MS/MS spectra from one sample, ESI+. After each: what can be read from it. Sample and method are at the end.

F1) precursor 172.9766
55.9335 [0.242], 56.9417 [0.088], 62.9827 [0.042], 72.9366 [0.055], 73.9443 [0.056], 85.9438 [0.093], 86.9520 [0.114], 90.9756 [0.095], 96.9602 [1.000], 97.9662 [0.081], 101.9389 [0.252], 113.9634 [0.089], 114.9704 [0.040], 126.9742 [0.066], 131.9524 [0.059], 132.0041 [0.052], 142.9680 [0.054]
Reads as inorganic or metal-containing ion. Elutes at 0.0 min.

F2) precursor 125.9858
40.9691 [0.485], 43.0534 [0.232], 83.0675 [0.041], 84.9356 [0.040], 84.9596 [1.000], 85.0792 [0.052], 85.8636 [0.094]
Reads as inorganic or metal-containing ion. Elutes at 0.1 min.

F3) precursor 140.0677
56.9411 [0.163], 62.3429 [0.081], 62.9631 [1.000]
Ion formula probably C5H11NNaO2+. This ion alone may not settle the call. Some main peaks are unassigned, so the spectrum may be mixed. Elutes at 0.2 min.

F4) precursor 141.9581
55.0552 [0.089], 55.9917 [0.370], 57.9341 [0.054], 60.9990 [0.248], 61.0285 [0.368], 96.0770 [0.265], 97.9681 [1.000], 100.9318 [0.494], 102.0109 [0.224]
Reads as inorganic or metal-containing ion. A better scan would help confirm this. Elutes at 0.3 min.

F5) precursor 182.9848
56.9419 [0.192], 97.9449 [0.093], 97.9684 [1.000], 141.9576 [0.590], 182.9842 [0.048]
Reads as inorganic or metal-containing ion. Elutes at 0.3 min.

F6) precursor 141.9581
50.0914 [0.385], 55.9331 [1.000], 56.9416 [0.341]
Reads as inorganic or metal-containing ion. A better scan would help confirm this. Elutes at 0.3 min.

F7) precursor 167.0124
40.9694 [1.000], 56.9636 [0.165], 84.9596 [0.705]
Reads as inorganic or metal-containing ion. Elutes at 0.4 min.

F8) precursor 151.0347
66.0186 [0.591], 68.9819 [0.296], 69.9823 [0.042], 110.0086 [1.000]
Ion formula probably C3H7N2O5+. This ion alone may not settle the call. Elutes at 0.4 min.
Annotated peaks: 110.0086 CH4NO5+ (loss of C2H3N)

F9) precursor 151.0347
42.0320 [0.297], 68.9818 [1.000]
Ion formula probably C3H7N2O5+. This ion alone may not settle the call. Some main peaks are unassigned, so the spectrum may be mixed. Elutes at 0.4 min.

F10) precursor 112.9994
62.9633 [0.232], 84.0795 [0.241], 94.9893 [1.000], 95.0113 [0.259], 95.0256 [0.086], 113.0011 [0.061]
Mass differences fit H2O to 94.9893. Elutes at 0.6 min.

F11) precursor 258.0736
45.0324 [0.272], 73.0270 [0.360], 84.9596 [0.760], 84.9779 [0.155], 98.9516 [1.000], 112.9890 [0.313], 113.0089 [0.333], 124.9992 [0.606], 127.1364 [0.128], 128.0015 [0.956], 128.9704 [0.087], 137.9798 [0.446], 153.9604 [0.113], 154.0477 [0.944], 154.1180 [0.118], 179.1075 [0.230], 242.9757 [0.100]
Low-mass fragments fit 73.0270 C3H5O2+, 45.0324 C2H5O+. Elutes at 0.6 min.

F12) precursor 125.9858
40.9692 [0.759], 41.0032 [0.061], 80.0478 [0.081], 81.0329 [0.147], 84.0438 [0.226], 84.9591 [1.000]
Reads as inorganic or metal-containing ion. Elutes at 0.7 min.

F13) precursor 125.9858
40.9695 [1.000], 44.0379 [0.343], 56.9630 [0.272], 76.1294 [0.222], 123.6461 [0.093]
Reads as inorganic or metal-containing ion. A better scan would help confirm this. Elutes at 0.8 min.

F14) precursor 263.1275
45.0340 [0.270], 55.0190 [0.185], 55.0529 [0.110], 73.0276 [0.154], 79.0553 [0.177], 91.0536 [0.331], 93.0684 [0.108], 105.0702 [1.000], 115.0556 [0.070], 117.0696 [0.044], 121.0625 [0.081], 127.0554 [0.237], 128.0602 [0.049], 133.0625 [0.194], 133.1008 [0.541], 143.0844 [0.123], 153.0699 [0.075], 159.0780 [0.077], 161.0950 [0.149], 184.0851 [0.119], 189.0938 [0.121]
Ion C15H19O4+, likely [M+H]+ of C15H18O4; structure open. Elutes at 0.9 min.
Annotated peaks: 161.0950 C11H13O+; 153.0699 C12H9+; 143.0844 C11H11+; 133.1008 C10H13+; 117.0696 C9H9+; 105.0702 C8H9+; 91.0536 C7H7+; 73.0276 C3H5O2+; 55.0529 C4H7+; 45.0340 C2H5O+

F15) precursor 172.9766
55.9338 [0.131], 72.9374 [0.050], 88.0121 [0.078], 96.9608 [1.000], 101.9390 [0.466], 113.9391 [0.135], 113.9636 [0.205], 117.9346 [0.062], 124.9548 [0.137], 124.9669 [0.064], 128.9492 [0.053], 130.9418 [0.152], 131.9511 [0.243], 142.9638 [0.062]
Reads as inorganic or metal-containing ion. Elutes at 0.9 min.

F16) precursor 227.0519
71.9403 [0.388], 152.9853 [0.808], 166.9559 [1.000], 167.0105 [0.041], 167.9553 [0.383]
Ion formula probably C8H12NaO6+. A better scan would help confirm this. Some main peaks are unassigned, so the spectrum may be mixed. Elutes at 1.0 min.

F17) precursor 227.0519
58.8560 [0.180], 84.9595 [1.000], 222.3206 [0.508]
Ion formula probably C8H12NaO6+. A better scan would help confirm this. Some main peaks are unassigned, so the spectrum may be mixed. Elutes at 1.0 min.

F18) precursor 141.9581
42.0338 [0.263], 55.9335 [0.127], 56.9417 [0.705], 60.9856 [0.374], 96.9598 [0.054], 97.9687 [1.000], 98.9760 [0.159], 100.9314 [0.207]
Reads as inorganic or metal-containing ion. Elutes at 1.0 min.

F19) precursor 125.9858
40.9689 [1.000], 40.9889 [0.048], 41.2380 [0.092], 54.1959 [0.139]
Reads as inorganic or metal-containing ion. A better scan would help confirm this. Elutes at 1.1 min.

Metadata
Species: Thapsia garganica
Preparation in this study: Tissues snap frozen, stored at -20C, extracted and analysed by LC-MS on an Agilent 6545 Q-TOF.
Title: Thapsia Chemical Defense
